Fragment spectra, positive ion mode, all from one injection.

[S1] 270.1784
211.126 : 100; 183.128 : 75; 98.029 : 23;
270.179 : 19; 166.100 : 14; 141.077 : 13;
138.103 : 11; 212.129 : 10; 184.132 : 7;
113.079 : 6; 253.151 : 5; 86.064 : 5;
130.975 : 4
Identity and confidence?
Formula: undetermined. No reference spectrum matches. It comes off at 44 s.

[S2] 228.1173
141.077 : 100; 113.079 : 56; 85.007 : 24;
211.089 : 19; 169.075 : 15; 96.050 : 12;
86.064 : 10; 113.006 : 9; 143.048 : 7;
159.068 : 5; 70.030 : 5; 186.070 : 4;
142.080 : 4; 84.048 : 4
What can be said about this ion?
Losses from the precursor: NH3 to 211.089. Formula: undetermined. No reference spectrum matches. It comes off at 44 s.

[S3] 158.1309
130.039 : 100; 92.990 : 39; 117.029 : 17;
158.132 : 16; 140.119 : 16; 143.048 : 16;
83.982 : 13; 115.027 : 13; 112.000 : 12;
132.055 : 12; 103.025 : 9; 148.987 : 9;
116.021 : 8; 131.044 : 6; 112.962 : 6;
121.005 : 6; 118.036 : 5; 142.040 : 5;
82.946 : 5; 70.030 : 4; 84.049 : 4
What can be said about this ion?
Losses from the precursor: H2O to 140.119. Formula: undetermined. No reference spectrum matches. It comes off at 45 s.

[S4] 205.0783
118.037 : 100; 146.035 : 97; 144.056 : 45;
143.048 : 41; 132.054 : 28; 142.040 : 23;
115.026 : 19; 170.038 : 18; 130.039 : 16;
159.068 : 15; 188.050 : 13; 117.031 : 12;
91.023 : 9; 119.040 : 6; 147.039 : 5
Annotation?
Losses from the precursor: NH3 to 188.050. Formula: undetermined. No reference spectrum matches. It comes off at 47 s.

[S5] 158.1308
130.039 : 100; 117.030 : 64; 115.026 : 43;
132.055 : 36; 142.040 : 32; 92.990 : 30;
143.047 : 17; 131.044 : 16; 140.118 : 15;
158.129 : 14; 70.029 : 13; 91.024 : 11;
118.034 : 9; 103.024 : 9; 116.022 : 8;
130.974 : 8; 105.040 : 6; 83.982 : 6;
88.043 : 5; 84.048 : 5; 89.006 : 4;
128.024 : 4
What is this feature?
By mass alone: 140.118 C7H14N3+, 70.029 C3H4NO+. Formula: undetermined. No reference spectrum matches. It comes off at 49 s.

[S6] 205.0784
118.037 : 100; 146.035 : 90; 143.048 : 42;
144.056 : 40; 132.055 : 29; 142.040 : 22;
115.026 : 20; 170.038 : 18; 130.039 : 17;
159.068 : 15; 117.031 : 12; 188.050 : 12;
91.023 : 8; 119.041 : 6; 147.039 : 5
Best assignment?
Losses from the precursor: NH3 to 188.050. Formula: undetermined. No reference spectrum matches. It comes off at 50 s.

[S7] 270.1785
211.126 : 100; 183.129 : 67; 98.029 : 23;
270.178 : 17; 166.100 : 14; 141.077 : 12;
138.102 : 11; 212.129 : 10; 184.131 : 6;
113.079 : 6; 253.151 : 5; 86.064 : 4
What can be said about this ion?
Formula: undetermined. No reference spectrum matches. It comes off at 53 s.

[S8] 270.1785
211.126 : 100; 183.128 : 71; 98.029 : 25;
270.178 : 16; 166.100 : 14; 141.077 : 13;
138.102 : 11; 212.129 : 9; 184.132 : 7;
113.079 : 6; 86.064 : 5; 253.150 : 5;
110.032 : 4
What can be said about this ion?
Formula: undetermined. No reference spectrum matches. It comes off at 55 s.

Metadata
Source given for the study: Skin microbe isolates
Acquired on: impact HD
Material: culture extract of skin isolate
Extract: SPE HLB, 100% MeOH elution
Medium: TSB
Setting: human skin isolate
Project: Human Skin Microbiome Isolates
